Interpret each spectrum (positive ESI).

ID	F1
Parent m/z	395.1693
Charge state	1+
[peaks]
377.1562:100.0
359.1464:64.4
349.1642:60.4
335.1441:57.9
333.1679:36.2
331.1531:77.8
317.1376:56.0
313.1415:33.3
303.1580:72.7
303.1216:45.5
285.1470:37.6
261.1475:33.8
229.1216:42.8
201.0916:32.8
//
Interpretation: Precursor loses H2O to 377.1562, 2 H2O to 359.1464, CH2O2 + H2O to 331.1531. No confident formula. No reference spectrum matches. Eluted at 316 s.

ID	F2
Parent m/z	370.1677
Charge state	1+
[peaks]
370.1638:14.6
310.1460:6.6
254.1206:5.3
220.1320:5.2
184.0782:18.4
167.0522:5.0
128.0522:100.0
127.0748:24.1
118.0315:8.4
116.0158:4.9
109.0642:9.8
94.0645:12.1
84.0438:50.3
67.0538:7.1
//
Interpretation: Likely formula C18H27NO5S ([M+H]+, ion C18H28NO5S+). Eluted at 317 s.
Assigned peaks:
  67.0538 C5H7+
  84.0438 C4H6NO+
  94.0645 C6H8N+
  109.0642 C7H9O+
  116.0158 C4H6NOS+
  118.0315 C4H8NOS+
  127.0748 C7H11O2+
  128.0522 C6H10NS+
  167.0522 C9H11OS+
  184.0782 C9H14NOS+ (C9H14O4 lost)
  220.1320 C13H18NO2+ (C5H10O3S lost)
  254.1206 C13H20NO2S+ (C5H8O3 lost)
  310.1460 C16H24NO3S+ (C2H4O2 lost)
  370.1638 C18H28NO5S+ precursor

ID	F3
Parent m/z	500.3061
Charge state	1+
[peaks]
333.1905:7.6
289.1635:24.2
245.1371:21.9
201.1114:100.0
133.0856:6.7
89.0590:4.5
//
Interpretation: Ion formula probably C22H46NO11+. This ion alone may not settle the call. Eluted at 320 s.
Assigned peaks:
  89.0590 C4H9O2+
  133.0856 C6H13O3+
  201.1114 C10H17O4+
  245.1371 C12H21O5+

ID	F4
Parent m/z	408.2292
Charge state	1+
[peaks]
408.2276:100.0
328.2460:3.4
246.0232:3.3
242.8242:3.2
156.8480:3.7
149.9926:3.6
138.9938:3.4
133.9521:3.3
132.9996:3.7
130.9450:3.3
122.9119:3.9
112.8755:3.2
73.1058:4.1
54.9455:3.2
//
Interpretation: Ion formula probably C23H35ClNO3+. A better scan would help confirm this. Eluted at 321 s.

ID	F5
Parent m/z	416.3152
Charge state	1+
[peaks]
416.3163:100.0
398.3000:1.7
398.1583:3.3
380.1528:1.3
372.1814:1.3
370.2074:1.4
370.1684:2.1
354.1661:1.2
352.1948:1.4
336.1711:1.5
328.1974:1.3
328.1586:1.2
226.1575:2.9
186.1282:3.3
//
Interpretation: The ion is C26H42NO3+. A better scan would help confirm this. Eluted at 321 s.

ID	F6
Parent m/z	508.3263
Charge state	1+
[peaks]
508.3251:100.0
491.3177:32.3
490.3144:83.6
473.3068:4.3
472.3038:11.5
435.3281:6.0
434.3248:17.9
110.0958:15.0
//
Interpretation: Likely formula C28H45NO7 ([M+H]+, ion C28H46NO7+). Eluted at 324 s.
Assigned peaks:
  110.0958 C7H12N+
  434.3248 C26H44NO4+ (C2H2O3 lost)
  472.3038 C28H42NO5+ (2 H2O lost)
  490.3144 C28H44NO6+ (H2O lost)
  508.3251 C28H46NO7+ precursor

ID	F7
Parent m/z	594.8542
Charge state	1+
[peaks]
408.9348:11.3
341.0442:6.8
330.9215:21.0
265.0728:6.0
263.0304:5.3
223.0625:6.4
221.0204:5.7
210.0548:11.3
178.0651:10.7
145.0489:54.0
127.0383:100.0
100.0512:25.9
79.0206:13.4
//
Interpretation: Fragments with one fitting formula: 145.0489 C6H9O4+, 127.0383 C6H7O3+. No confident formula. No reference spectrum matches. Eluted at 325 s.

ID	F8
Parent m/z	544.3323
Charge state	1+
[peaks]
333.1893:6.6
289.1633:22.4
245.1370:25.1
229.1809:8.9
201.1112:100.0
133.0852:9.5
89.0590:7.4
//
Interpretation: [M+NH4]+ of C24H46O12; best candidate, uncertain: O=C(CCCCCCC(=O)OCCOCCOCCOCCO)OCCOCCOCCOCCO. Class: Fatty Acyls. Eluted at 327 s.
Assigned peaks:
  89.0590 C4H9O2+
  133.0852 C6H13O3+
  201.1112 C10H17O4+
  245.1370 C12H21O5+
  289.1633 C14H25O6+
Ranked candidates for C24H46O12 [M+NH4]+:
  O=C(CCCCCCC(=O)OCCOCCOCCOCCO)OCCOCCOCCOCCO: 61%
  not listed: 39%

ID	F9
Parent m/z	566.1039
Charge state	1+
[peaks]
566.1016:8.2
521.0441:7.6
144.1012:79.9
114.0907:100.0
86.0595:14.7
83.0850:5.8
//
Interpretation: Fragments with one fitting formula: 144.1012 C7H14NO2+, 114.0907 C6H12NO+, 86.0595 C4H8NO+, 83.0850 C6H11+. No confident formula. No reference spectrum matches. Eluted at 327 s.

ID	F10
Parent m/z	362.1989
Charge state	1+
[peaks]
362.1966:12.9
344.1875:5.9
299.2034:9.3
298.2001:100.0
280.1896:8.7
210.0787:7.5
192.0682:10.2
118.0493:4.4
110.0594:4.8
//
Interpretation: Ion formula probably C17H32NO5S+. A better scan would help confirm this. Eluted at 328 s.
Assigned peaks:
  110.0594 C6H8NO+
  118.0493 C4H8NO3+
  192.0682 C7H14NO3S+ (C10H18O2 lost)
  210.0787 C7H16NO4S+ (C10H16O lost)
  280.1896 C16H26NO3+ (CH6O2S lost)
  298.2001 C16H28NO4+ (CH4OS lost)
  344.1875 C17H30NO4S+ (H2O lost)
  362.1966 C17H32NO5S+ precursor

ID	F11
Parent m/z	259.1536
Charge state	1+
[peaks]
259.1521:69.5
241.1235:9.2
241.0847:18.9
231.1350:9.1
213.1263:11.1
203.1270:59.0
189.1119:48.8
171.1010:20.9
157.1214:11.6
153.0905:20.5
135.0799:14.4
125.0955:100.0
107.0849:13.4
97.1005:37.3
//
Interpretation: Likely formula C13H22O5 ([M+H]+, ion C13H23O5+). Eluted at 328 s.
Assigned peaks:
  97.1005 C7H13+ (C6H10O5 lost)
  107.0849 C8H11+ (C5H12O5 lost)
  125.0955 C8H13O+ (C5H10O4 lost)
  135.0799 C9H11O+ (C4H12O4 lost)
  153.0905 C9H13O2+ (C4H10O3 lost)
  157.1214 C9H17O2+ (C4H6O3 lost)
  171.1010 C9H15O3+ (C4H8O2 lost)
  189.1119 C9H17O4+ (C4H6O lost)
  203.1270 C10H19O4+ (C3H4O lost)
  259.1521 C13H23O5+ precursor

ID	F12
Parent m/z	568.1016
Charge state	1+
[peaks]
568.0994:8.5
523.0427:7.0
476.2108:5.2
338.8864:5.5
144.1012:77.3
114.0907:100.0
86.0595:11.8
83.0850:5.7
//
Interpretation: Fragments with one fitting formula: 144.1012 C7H14NO2+, 114.0907 C6H12NO+, 86.0595 C4H8NO+, 83.0850 C6H11+. No confident formula. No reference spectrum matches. Eluted at 328 s.

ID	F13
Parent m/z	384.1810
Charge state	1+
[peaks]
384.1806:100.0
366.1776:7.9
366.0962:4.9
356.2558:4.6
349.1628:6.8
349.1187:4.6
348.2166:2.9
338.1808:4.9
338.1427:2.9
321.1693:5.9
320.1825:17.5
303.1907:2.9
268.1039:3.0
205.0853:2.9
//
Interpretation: Ion formula probably C17H31NNaO5S+. This ion alone may not settle the call. Eluted at 330 s.

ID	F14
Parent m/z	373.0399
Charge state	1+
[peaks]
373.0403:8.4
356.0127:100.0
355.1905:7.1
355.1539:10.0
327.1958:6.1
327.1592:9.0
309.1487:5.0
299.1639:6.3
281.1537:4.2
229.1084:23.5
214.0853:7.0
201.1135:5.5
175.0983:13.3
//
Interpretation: Precursor loses NH3 to 356.0127. Formula candidates: C11H15N2NaO9P+ 0.38; C18H14ClN2O3S+ 0.10. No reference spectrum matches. Eluted at 332 s.

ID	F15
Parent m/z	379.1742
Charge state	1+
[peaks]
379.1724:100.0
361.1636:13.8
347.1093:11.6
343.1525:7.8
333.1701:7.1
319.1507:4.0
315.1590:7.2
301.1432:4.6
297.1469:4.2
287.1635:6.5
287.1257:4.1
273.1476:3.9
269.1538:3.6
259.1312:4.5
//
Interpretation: Likely formula C20H26O7 ([M+H]+, ion C20H27O7+). Eluted at 334 s.
Assigned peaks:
  259.1312 C16H19O3+ (C4H8O4 lost)
  273.1476 C17H21O3+ (C3H6O4 lost)
  287.1257 C17H19O4+ (C3H8O3 lost)
  287.1635 C18H23O3+ (C2H4O4 lost)
  297.1469 C19H21O3+ (CH6O4 lost)
  343.1525 C20H23O5+ (2 H2O lost)
  361.1636 C20H25O6+ (H2O lost)
  379.1724 C20H27O7+ precursor

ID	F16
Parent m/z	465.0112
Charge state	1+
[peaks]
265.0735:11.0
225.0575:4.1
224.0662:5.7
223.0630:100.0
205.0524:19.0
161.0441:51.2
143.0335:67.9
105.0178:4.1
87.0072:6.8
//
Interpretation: Fragments with one fitting formula: 161.0441 C6H9O5+, 143.0335 C6H7O4+, 87.0072 C3H3O3+. No confident formula. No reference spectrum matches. Eluted at 339 s.

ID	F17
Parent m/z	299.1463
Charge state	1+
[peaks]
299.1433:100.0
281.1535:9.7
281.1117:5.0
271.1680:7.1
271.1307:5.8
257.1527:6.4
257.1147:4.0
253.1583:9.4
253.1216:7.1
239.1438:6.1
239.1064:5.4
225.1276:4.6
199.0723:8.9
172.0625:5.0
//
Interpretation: No confident formula. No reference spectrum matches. Eluted at 340 s.

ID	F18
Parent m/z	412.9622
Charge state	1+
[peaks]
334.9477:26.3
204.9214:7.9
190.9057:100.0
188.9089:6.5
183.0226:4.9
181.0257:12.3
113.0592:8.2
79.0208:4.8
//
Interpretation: Likely inorganic or metal-containing ion. Eluted at 342 s.

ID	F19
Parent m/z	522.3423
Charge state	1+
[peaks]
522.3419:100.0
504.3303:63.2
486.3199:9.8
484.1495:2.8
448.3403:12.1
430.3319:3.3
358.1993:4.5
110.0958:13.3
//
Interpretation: Ion formula probably C29H48NO7+. A better scan would help confirm this. Eluted at 345 s.
Assigned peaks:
  110.0958 C7H12N+
  448.3403 C27H46NO4+ (C2H2O3 lost)
  486.3199 C29H44NO5+ (2 H2O lost)
  504.3303 C29H46NO6+ (H2O lost)
  522.3419 C29H48NO7+ precursor

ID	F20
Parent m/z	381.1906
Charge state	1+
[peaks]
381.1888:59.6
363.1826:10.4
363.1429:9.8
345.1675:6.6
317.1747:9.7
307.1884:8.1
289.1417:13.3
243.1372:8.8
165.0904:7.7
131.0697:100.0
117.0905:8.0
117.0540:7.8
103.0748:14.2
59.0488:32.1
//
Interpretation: Likely formula C20H28O7 ([M+H]+, ion C20H29O7+). A better scan would help confirm this. Eluted at 347 s.
Assigned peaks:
  59.0488 C3H7O+
  103.0748 C5H11O2+
  117.0540 C5H9O3+
  117.0905 C6H13O2+
  131.0697 C6H11O3+
  165.0904 C10H13O2+
  243.1372 C16H19O2+ (C4H10O5 lost)
  289.1417 C17H21O4+ (C3H8O3 lost)
  307.1884 C18H27O4+ (C2H2O3 lost)
  345.1675 C20H25O5+ (2 H2O lost)
  381.1888 C20H29O7+ precursor

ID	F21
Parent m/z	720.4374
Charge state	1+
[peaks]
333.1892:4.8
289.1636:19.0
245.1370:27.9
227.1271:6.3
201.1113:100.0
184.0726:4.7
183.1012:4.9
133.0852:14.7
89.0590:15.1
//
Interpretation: Likely formula C32H62O16 ([M+NH4]+, ion C32H66NO16+). Eluted at 349 s.
Assigned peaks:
  89.0590 C4H9O2+
  133.0852 C6H13O3+
  183.1012 C10H15O3+
  201.1113 C10H17O4+
  227.1271 C12H19O4+
  245.1370 C12H21O5+
  289.1636 C14H25O6+
  333.1892 C16H29O7+
Ranked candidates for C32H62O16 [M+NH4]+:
  O=C(CCCCCCC(=O)OCCOCCOCCOCCOCCOCCO)OCCOCCOCCOCCOCCOCCO (in silico): 8%
  O=C(O)CCCCCCC(=O)OCCOCCOCCOCCOCCOCCOCCOCCOCCOCCOCCOCCO (in silico): 8%
  not listed: 84%

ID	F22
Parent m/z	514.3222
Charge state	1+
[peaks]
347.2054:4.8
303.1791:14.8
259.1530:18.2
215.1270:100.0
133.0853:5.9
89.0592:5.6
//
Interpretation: Likely formula C23H44O11 ([M+NH4]+, ion C23H48NO11+). Eluted at 350 s.
Assigned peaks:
  89.0592 C4H9O2+
  133.0853 C6H13O3+
  215.1270 C11H19O4+
  259.1530 C13H23O5+
Ranked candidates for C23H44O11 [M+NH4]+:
  O=C(O)CCCCCCCC(=O)OCCOCCOCCOCCOCCOCCOCCO (in silico): 15%
  O=C(CCCCCCCC(=O)OCCOCCOCCOCCO)OCCOCCOCCO (in silico): 7%
  not listed: 78%

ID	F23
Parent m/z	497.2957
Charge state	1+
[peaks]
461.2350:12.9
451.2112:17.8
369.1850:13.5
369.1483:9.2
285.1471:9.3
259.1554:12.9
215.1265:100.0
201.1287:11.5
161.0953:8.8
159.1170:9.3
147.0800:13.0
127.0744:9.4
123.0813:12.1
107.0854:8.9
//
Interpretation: Ion formula probably C23H45O11+. A better scan would help confirm this. Eluted at 351 s.
Assigned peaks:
  107.0854 C8H11+
  127.0744 C7H11O2+
  147.0800 C10H11O+
  159.1170 C12H15+
  161.0953 C11H13O+
  215.1265 C11H19O4+
Ranked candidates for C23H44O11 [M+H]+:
  C#CCOCCOCCOCCOCCOCCOCCOCCOCCOCCOCCO: 14%
  not listed: 86%

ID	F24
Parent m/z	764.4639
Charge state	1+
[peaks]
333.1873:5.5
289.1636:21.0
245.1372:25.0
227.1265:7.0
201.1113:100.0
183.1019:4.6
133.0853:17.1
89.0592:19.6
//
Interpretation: Likely formula C34H66O17 ([M+NH4]+, ion C34H70NO17+). Eluted at 353 s.
Assigned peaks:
  89.0592 C4H9O2+
  133.0853 C6H13O3+
  201.1113 C10H17O4+
  227.1265 C12H19O4+
  245.1372 C12H21O5+
  289.1636 C14H25O6+
Ranked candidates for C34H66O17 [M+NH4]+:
  O=C(O)CCCCCCC(=O)OCCOCCOCCOCCOCCOCCOCCOCCOCCOCCOCCOCCOCCO (in silico): 15%
  not listed: 85%

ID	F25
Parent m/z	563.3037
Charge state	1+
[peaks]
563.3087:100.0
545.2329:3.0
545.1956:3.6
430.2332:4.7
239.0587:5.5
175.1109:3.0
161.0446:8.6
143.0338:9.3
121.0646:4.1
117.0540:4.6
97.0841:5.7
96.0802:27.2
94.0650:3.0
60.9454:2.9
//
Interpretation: Fragments with one fitting formula: 161.0446 C7H5N4O+, 121.0646 C8H9O+, 117.0540 C5H9O3+, 96.0802 C6H10N+, 94.0650 C6H8N+. No confident formula. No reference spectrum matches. Eluted at 358 s.

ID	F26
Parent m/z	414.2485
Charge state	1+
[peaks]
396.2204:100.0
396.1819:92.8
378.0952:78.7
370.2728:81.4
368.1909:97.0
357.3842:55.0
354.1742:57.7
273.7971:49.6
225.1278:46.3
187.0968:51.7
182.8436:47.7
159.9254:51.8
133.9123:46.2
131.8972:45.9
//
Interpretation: Ion formula probably C21H36NO7+. A better scan would help confirm this. Eluted at 370 s.

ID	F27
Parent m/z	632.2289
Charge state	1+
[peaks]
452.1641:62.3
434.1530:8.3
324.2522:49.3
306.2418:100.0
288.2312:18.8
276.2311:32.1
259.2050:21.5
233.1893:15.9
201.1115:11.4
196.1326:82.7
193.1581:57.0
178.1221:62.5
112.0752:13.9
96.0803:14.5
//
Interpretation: Precursor loses C6H12O6 to 452.1641. Fragments with one fitting formula: 112.0752 C6H10NO+, 96.0803 C6H10N+. Formula candidates: C26H38N3O15+ 0.12. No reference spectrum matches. Eluted at 371 s.

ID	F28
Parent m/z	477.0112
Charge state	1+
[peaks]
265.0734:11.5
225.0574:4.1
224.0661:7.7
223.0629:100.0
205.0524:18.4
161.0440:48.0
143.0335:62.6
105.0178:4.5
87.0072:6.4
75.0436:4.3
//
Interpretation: Fragments with one fitting formula: 161.0440 C6H9O5+, 143.0335 C6H7O4+, 87.0072 C3H3O3+. No confident formula. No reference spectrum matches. Eluted at 371 s.

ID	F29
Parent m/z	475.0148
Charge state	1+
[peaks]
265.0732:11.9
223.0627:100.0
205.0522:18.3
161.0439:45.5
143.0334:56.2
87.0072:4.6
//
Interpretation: Likely metal adduct ion. Eluted at 373 s.

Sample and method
Source given for the study: environmental samples
Instrument: LTQ Orbitrap Elite
Sample: material: seawater or river water; method: LC-MS/MS positive mode, LTQ Orbitrap Elite; extract: PPL solid-phase extraction; setting: surf zone; latitude and longitude as deposited: 32.87 N, 117.26 W
Study: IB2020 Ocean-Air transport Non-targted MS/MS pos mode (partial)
